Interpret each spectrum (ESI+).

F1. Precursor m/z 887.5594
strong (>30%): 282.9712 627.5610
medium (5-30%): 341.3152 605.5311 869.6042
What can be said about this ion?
Tentative composition C45H85NaO13P+. A better scan would help confirm this. It comes off at 1929 s.
Peak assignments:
  m/z 605.5311 C35H73O7+

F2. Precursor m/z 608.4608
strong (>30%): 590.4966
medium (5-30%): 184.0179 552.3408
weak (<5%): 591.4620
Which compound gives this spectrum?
The ion is C32H67NO7P+. A better scan would help confirm this. Some main peaks are unassigned, so the spectrum may be mixed. It comes off at 2005 s.

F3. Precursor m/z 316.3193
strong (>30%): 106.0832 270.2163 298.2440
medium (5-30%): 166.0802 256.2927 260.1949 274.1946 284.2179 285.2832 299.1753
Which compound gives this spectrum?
Tentative composition C19H42NO2+. It comes off at 1909 s.

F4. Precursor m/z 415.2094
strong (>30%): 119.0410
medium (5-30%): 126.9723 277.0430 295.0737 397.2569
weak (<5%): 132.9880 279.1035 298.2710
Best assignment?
Tentative composition C24H31O6+. A better scan would help confirm this. Some main peaks are unassigned, so the spectrum may be mixed. It comes off at 1934 s.

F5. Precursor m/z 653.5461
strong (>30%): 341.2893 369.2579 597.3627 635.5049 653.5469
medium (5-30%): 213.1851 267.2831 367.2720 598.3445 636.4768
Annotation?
The ion is C43H73O4+. A better scan would help confirm this. Some main peaks are unassigned, so the spectrum may be mixed. It comes off at 1896 s.

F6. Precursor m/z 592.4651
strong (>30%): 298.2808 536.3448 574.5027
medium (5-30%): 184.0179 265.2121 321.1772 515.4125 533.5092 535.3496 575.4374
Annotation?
Tentative composition C32H67NO6P+. A better scan would help confirm this. It comes off at 1888 s.

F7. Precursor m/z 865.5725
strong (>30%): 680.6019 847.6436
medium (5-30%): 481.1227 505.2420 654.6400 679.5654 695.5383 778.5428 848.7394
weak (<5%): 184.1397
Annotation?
Tentative composition C45H86O13P+. This ion alone may not settle the call. It comes off at 1832 s.

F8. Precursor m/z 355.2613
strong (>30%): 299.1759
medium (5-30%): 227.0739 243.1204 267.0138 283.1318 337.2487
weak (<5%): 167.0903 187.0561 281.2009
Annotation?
Tentative composition C24H35O2+. A better scan would help confirm this. Some main peaks are unassigned, so the spectrum may be mixed. It comes off at 1904 s.

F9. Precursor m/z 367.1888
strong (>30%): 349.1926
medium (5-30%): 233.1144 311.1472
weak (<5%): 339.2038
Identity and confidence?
The ion is C23H27O4+. A better scan would help confirm this. Some main peaks are unassigned, so the spectrum may be mixed. It comes off at 1879 s.

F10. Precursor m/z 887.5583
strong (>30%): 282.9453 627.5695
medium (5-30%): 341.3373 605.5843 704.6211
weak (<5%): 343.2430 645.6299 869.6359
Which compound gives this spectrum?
C45H85NaO13P+; most likely C45H85O13P as [M+Na]+. No structure assigned. Likely class: Glycerophospholipids. A better scan would help confirm this. It comes off at 1992 s.
Peak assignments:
  m/z 282.9453 C4H5NaO11P+
  m/z 605.5843 C40H77O3+
  m/z 627.5695 C42H75O3+

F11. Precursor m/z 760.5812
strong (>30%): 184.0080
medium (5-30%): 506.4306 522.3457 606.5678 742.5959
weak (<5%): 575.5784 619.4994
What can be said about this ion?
Tentative composition C42H83NO8P+. A better scan would help confirm this. It comes off at 1889 s.

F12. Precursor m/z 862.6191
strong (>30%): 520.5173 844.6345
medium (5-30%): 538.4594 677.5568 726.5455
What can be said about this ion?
Tentative composition C46H88NO13+. A better scan would help confirm this. Some main peaks are unassigned, so the spectrum may be mixed. It comes off at 2009 s.

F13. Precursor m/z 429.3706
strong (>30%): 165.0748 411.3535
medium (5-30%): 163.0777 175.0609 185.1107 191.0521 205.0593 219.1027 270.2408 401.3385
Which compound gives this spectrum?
Tentative composition C29H49O2+. A better scan would help confirm this. Some main peaks are unassigned, so the spectrum may be mixed. It comes off at 1949 s.

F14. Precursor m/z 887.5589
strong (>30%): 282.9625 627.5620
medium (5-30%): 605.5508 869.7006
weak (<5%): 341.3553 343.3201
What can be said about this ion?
C47H84O13P+; most likely C47H83O13P as [M+H]+. No structure assigned. A better scan would help confirm this. It comes off at 1863 s.

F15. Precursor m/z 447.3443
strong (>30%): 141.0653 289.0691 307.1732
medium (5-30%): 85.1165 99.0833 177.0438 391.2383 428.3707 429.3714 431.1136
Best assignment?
Tentative composition C28H47O4+. A better scan would help confirm this. Some main peaks are unassigned, so the spectrum may be mixed. It comes off at 1881 s.

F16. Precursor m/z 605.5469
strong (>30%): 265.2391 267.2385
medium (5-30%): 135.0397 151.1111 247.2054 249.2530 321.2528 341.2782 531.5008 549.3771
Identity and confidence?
The ion is C39H73O4+. A better scan would help confirm this. It comes off at 1940 s.

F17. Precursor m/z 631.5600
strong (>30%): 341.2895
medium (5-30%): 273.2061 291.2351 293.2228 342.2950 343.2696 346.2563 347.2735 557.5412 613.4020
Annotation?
Tentative composition C41H75O4+. A better scan would help confirm this. Some main peaks are unassigned, so the spectrum may be mixed. It comes off at 1829 s.

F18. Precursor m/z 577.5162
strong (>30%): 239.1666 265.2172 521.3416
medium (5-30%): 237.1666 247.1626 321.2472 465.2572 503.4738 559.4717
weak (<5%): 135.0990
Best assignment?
The ion is C37H69O4+. A better scan would help confirm this. It comes off at 2008 s.

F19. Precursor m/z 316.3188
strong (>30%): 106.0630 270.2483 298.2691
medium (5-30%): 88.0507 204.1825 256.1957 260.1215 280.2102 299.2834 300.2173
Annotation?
Tentative composition C19H42NO2+. A better scan would help confirm this. It comes off at 1976 s.

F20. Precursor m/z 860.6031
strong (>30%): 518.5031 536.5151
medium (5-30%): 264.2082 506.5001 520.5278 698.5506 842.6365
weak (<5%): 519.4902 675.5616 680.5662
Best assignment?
Tentative composition C46H86NO13+. A better scan would help confirm this. It comes off at 1937 s.
Peak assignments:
  m/z 264.2082 C17H28O2+•
  m/z 698.5506 C40H76NO8+

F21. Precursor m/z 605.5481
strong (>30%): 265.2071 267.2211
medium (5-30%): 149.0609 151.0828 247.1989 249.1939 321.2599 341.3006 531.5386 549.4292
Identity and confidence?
The ion is C39H73O4+. A better scan would help confirm this. It comes off at 1875 s.

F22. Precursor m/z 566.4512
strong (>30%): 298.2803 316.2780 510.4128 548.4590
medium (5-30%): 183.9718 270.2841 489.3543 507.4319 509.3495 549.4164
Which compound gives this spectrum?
The ion is C30H65NO6P+. A better scan would help confirm this. It comes off at 1914 s.

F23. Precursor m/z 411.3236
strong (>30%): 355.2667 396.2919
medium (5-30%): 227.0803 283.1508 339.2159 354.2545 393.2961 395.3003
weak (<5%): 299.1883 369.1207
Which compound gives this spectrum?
Tentative composition C28H43O2+. A better scan would help confirm this. Some main peaks are unassigned, so the spectrum may be mixed. It comes off at 1906 s.

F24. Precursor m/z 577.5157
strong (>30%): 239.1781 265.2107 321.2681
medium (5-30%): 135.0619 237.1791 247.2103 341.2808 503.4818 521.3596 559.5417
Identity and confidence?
Tentative composition C37H69O4+. A better scan would help confirm this. It comes off at 1941 s.

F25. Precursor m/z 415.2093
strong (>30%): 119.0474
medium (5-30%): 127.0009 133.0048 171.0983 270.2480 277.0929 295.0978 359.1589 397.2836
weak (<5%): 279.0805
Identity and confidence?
Tentative composition C24H31O6+. Some main peaks are unassigned, so the spectrum may be mixed. It comes off at 1870 s.

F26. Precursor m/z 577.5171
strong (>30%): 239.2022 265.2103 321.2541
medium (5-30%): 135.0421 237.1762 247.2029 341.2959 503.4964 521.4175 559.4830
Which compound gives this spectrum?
Tentative composition C37H69O4+. A better scan would help confirm this. It comes off at 1875 s.

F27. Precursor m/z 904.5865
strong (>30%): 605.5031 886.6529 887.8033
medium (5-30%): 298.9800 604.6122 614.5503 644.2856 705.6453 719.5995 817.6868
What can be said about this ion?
Tentative composition C47H87NO13P+. Some main peaks are unassigned, so the spectrum may be mixed. It comes off at 1922 s.

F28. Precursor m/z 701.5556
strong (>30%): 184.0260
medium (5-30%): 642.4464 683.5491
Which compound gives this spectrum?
Tentative composition C39H78N2O6P+. A better scan would help confirm this. It comes off at 1952 s.

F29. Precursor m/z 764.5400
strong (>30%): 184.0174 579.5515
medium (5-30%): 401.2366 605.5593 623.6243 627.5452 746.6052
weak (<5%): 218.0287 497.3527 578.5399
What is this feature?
Tentative composition C40H79NO10P+. It comes off at 1885 s.

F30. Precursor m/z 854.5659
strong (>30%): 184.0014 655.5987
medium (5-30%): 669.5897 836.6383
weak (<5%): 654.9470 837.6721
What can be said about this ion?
Tentative composition C50H81NO8P+. A better scan would help confirm this. It comes off at 1915 s.

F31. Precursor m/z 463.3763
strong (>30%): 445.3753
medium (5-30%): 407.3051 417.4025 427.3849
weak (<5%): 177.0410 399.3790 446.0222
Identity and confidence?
The ion is C29H51O4+. A better scan would help confirm this. Some main peaks are unassigned, so the spectrum may be mixed. It comes off at 1876 s.

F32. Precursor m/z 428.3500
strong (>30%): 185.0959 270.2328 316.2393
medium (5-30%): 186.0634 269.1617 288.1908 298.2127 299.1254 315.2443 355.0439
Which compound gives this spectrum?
Tentative composition C28H46NO2+. It comes off at 1963 s.
Peak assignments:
  m/z 185.0959 C13H13O+
  m/z 270.2328 C20H30+•
  m/z 316.2393 C21H32O2+•

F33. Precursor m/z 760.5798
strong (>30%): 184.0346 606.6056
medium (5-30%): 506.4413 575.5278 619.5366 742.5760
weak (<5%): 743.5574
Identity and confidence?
Tentative composition C42H83NO8P+. A better scan would help confirm this. It comes off at 1951 s.

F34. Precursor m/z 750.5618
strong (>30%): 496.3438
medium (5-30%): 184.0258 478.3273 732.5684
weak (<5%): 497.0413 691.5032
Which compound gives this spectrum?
Tentative composition C40H81NO9P+. A better scan would help confirm this. It comes off at 1910 s.

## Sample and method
Sample origin: Homo sapiens
MS platform: LTQ Orbitrap Velos
Preparation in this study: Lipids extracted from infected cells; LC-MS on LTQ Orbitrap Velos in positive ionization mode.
Sample: treatment: mock infection; time: 48 h post-infection; material: cells; method: lipidomics, positive ionization, LTQ Orbitrap Velos; strain: 2B4; dose: MOI 5
Title: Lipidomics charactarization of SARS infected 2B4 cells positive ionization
Keywords: proteomics
Repository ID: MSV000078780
